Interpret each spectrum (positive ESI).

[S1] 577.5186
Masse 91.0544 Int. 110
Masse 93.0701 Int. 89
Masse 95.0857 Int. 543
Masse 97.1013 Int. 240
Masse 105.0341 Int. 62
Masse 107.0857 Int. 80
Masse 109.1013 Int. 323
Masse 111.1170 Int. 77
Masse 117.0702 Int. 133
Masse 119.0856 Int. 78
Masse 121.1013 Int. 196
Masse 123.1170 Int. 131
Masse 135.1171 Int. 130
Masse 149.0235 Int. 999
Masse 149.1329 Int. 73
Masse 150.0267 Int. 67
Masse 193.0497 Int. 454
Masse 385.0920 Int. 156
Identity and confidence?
The ion is C37H69O4+. Confidence 1.00. Retention 2050 s.
Peak assignments: m/z 91.0544 C7H7+; m/z 93.0701 C7H9+; m/z 95.0857 C7H11+; m/z 97.1013 C7H13+; m/z 105.0341 C7H5O+; m/z 107.0857 C8H11+; m/z 109.1013 C8H13+; m/z 111.1170 C8H15+; m/z 117.0702 C9H9+; m/z 119.0856 C9H11+; m/z 121.1013 C9H13+; m/z 123.1170 C9H15+; m/z 135.1171 C10H15+; m/z 149.1329 C11H17+

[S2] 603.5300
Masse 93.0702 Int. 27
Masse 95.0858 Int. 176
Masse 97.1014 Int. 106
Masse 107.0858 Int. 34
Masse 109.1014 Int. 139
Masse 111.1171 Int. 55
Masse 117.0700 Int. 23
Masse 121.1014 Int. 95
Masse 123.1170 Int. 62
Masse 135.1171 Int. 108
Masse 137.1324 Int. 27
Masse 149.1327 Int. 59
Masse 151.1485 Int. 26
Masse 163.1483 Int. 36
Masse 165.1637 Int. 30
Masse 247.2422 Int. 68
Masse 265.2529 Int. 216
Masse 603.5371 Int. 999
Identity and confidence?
By mass alone: 165.1637 C12H21+, 163.1483 C12H19+, 151.1485 C11H19+, 149.1327 C11H17+, 137.1324 C10H17+, 135.1171 C10H15+, 123.1170 C9H15+, 121.1014 C9H13+, 117.0700 C9H9+, 111.1171 C8H15+, 109.1014 C8H13+, 107.0858 C8H11+, 97.1014 C7H13+, 95.0858 C7H11+, 93.0702 C7H9+. Retention 2044 s.

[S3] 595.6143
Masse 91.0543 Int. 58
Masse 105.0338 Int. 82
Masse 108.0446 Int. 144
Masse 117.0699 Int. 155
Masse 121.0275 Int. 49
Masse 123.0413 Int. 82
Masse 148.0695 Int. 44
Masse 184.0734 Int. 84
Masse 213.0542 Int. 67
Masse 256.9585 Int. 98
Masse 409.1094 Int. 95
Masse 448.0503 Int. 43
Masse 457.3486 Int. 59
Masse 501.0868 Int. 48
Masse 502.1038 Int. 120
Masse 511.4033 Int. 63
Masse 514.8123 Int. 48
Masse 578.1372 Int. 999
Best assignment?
By mass alone: 117.0699 C9H9+, 108.0446 C6H6NO+, 91.0543 C7H7+. Retention 2075 s.

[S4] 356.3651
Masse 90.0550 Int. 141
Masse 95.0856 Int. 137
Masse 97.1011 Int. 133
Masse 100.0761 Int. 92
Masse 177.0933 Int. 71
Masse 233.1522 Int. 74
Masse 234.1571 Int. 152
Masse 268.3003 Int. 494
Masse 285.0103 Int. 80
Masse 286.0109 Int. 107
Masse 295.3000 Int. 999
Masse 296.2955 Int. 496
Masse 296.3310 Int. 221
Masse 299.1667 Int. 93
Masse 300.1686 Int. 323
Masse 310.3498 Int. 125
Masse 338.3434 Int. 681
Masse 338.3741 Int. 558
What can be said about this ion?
By mass alone: 100.0761 C5H10NO+, 97.1011 C7H13+, 95.0856 C7H11+, 90.0550 C3H8NO2+. Retention 2072 s.

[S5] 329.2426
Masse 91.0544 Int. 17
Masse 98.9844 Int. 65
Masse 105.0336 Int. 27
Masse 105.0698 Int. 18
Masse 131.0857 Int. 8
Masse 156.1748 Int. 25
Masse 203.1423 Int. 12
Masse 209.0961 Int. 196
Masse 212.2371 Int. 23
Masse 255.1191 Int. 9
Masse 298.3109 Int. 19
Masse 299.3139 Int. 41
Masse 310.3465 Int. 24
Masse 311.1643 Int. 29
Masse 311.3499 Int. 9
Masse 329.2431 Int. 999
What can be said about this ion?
By mass alone: 156.1748 C10H22N+, 105.0698 C8H9+, 91.0544 C7H7+. Retention 2020 s.

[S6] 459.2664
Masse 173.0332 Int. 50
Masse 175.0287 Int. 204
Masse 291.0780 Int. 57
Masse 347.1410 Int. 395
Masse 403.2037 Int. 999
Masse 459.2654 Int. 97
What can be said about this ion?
Best ion formula, uncertain: C27H40O4P+. Confidence 0.54. Retention 2074 s.
Peak assignments: m/z 291.0780 C15H16O4P+; m/z 347.1410 C19H24O4P+; m/z 403.2037 C23H32O4P+ (C4H8 lost); m/z 459.2654 C27H40O4P+ (precursor)

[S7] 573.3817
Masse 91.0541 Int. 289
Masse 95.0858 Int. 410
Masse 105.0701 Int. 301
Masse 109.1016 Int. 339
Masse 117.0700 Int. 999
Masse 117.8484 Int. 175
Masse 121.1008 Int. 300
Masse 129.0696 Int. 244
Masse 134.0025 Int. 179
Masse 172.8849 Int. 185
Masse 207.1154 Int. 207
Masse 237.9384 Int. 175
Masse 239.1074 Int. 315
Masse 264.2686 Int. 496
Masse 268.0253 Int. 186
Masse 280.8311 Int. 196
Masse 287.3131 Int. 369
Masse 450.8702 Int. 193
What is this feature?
By mass alone: 129.0696 C10H9+, 121.1008 C9H13+, 117.0700 C9H9+, 109.1016 C8H13+, 105.0701 C8H9+, 95.0858 C7H11+, 91.0541 C7H7+. Retention 2072 s.

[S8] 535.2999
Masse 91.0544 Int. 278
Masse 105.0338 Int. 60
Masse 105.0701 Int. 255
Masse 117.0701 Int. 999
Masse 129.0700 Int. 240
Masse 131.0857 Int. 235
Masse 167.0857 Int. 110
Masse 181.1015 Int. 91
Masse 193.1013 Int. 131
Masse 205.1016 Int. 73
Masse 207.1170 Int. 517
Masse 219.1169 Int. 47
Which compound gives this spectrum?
Formula candidates: C40H39O+ 0.35; C28H43N2O8+ 0.15. By mass alone: 131.0857 C10H11+, 129.0700 C10H9+, 117.0701 C9H9+, 105.0701 C8H9+, 91.0544 C7H7+. Retention 2034 s.

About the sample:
Species: Homo sapiens
Mass spectrometer: LTQ Orbitrap Velos
Study design: Lipidomics of primary human airway epithelial cells infected with recombinant icMERS-CoV or mock-treated, sampled over a 0 to 48 h time course. The design compares infected with time-matched mock cells to define the host lipid response.
Material: primary human airway epithelial cells
Treatment: mock infection
Time: 36 h
Extract: MPLEx chloroform/methanol, lipid phase
Method: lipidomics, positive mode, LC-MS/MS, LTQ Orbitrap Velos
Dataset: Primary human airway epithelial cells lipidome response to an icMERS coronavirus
